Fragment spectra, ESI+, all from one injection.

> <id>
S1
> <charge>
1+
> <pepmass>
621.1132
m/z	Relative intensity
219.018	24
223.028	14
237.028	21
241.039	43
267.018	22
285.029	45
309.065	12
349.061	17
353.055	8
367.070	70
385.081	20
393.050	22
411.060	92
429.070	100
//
Tentative formulas, best first: C24H31O15P2+ (score 0.22, explains 95%). It comes off at 180 s.

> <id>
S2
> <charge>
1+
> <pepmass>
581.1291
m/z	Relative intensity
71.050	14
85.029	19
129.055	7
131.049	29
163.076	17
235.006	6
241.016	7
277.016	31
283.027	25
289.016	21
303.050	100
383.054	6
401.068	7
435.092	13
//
Tentative formulas, best first: C27H26NaO13+ (score 0.08, explains 98%). By mass alone: 129.055 C6H9O3+, 85.029 C4H5O2+, 71.050 C4H7O+. It comes off at 245 s.

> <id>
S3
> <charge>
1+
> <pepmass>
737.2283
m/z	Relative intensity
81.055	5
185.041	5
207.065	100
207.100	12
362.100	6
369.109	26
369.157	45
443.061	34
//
Tentative composition C34H41O18+. It comes off at 264 s.
Peaks: 443.061: C21H15O11+; 369.157: C18H25O8+; 207.065: C11H11O4+

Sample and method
Sample origin: Juniperus horizontalis
Acquired on: Orbitrap Fusion
Study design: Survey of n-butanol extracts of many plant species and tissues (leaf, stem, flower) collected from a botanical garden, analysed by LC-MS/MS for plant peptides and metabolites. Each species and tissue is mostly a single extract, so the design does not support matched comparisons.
Material: leaf
Setting: botanical garden, adult live plants
Study: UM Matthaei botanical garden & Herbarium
Keywords: Plant peptides
Accession: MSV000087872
